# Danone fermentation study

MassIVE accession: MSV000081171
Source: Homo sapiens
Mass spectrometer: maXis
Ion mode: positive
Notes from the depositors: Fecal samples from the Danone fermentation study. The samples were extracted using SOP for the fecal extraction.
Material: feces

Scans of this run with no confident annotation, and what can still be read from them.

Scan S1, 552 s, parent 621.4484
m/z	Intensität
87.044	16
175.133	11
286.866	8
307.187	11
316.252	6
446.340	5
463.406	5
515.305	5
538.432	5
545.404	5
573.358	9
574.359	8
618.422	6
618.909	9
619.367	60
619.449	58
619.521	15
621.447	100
Tentative composition C38H62NaO5+. This ion alone may not settle the call.

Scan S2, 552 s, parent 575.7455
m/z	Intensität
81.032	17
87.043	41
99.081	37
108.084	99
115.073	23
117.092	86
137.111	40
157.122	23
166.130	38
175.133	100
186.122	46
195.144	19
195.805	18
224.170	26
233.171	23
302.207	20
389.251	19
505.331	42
Fragments with one fitting formula: 117.092 C6H13O2+, 99.081 C6H11O+.

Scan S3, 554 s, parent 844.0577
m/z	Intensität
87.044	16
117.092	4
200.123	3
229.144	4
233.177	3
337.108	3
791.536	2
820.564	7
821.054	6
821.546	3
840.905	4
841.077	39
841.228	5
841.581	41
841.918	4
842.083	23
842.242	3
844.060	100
Fragments with one fitting formula: 117.092 C6H13O2+, 87.044 C4H7O2+.

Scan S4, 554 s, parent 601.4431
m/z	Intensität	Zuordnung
81.032	3
87.044	9	C4H7O2+
123.983	3
203.144	5	C14H19O+
244.165	3
271.158	3
299.743	4
317.118	7
317.173	77	C19H25O4+
318.176	16
319.192	12	C19H27O4+
411.360	13	C29H47O+
412.371	10
438.276	4
598.463	7
599.437	13
599.519	4
601.448	100	precursor
Tentative composition C37H61O6+. This scan alone may not settle the call. (p = 0.76)

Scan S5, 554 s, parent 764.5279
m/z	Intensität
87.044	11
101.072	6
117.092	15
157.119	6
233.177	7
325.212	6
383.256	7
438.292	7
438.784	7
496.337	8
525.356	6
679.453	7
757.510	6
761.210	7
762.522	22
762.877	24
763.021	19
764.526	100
Tentative composition C43H75NO8P+. This scan alone may not settle the call.

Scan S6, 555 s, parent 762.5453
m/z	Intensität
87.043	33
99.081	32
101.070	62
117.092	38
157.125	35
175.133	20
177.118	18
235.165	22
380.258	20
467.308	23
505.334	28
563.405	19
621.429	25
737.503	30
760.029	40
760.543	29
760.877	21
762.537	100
Fragments with one fitting formula: 117.092 C6H13O2+, 101.070 C4H9N2O+, 87.043 C4H7O2+.

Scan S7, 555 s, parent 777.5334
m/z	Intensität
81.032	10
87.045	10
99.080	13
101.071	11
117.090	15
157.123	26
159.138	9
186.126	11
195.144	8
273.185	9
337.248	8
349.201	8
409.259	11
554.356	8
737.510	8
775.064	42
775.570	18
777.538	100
Fragments with one fitting formula: 101.071 C4H9N2O+, 87.045 C4H7O2+.

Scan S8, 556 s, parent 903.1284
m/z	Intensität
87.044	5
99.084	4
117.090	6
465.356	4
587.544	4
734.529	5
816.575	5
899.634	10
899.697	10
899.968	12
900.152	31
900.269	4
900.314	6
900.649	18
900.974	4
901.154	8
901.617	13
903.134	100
Fragments with one fitting formula: 87.044 C4H7O2+.

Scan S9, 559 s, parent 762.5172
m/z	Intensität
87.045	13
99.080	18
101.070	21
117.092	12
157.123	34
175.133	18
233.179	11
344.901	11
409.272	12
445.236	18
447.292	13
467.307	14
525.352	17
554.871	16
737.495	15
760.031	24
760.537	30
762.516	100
Fragments with one fitting formula: 117.092 C6H13O2+, 101.070 C4H9N2O+, 87.045 C4H7O2+.

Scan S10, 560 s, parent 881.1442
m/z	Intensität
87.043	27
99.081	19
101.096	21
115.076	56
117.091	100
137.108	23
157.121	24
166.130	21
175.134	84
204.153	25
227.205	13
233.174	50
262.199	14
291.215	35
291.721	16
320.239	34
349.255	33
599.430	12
Fragments with one fitting formula: 137.108 C8H13N2+, 87.043 C4H7O2+.

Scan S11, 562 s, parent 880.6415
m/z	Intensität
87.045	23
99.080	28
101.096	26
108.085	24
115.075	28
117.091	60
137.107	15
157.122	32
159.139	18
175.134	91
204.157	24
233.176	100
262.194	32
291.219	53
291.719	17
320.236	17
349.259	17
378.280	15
Fragments with one fitting formula: 159.139 C9H19O2+, 137.107 C8H13N2+, 87.045 C4H7O2+.

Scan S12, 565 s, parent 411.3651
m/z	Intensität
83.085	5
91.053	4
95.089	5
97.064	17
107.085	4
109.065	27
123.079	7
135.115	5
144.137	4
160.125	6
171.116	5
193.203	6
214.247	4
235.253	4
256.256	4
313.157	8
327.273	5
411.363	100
Tentative composition C29H47O+. This scan alone may not settle the call.

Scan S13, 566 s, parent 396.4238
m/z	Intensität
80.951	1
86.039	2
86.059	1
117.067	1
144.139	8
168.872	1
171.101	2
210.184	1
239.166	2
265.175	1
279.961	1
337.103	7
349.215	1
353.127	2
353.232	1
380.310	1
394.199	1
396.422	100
Tentative composition C26H54NO+. This scan alone may not settle the call.

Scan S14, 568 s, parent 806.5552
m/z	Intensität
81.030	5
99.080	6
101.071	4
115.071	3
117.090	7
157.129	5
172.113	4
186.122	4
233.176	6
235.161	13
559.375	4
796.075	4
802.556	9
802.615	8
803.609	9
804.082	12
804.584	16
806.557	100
Fragments with one fitting formula: 172.113 C12H14N+, 101.071 C4H9N2O+.

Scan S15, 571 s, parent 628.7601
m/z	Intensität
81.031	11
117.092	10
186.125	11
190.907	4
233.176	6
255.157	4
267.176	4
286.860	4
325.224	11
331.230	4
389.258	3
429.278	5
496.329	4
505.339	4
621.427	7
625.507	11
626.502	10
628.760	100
Reads as inorganic or metal-containing ion. This scan alone may not settle the call. (p = 0.73)

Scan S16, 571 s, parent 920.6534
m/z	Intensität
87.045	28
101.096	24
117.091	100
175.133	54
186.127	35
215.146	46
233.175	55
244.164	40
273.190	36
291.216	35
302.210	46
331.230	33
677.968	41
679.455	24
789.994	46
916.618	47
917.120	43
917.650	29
Fragments with one fitting formula: 87.045 C4H7O2+.

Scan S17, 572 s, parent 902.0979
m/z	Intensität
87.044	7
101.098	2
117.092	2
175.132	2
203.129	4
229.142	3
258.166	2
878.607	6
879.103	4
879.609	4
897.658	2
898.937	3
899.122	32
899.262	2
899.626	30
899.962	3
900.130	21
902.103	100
Fragments with one fitting formula: 117.092 C6H13O2+, 87.044 C4H7O2+.

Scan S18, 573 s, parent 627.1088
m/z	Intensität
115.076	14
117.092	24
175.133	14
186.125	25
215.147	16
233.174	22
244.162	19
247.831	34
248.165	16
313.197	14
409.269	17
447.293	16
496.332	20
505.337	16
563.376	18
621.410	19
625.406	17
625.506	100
Fragments with one fitting formula: 117.092 C6H13O2+, 115.076 C6H11O2+.

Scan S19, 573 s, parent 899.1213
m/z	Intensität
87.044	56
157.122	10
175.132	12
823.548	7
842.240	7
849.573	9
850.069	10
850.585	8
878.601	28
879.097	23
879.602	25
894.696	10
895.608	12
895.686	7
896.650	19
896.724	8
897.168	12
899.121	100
Fragments with one fitting formula: 87.044 C4H7O2+.

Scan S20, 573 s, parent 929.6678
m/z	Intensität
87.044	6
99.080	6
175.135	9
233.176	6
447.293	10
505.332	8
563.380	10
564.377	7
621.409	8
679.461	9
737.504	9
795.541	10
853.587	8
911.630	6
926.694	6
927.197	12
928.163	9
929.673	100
Fragments with one fitting formula: 87.044 C4H7O2+.

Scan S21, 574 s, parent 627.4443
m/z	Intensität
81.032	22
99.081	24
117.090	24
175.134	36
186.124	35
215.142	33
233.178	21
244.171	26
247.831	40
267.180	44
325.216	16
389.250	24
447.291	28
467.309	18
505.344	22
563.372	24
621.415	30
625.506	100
Unassigned.

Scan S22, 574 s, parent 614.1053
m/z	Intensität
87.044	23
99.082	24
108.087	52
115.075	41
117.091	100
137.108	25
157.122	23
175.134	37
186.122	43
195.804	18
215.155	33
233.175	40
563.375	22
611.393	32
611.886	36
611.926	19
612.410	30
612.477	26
Fragments with one fitting formula: 137.108 C8H13N2+, 87.044 C4H7O2+.

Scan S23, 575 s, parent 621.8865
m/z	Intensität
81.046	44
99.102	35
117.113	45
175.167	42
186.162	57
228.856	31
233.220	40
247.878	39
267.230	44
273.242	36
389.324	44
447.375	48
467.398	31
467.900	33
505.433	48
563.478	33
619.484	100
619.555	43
Fragments with one fitting formula: 117.113 C4H13N4+, 81.046 C4H5N2+.

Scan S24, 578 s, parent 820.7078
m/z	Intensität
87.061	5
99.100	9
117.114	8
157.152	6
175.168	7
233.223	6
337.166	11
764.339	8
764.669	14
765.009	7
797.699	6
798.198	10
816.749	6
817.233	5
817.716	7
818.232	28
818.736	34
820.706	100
Fragments with one fitting formula: 117.114 C4H13N4+.

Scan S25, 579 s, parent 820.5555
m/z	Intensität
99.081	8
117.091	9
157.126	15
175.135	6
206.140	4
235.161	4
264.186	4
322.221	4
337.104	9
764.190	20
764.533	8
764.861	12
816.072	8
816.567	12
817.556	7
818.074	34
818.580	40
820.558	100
No confident match or formula.
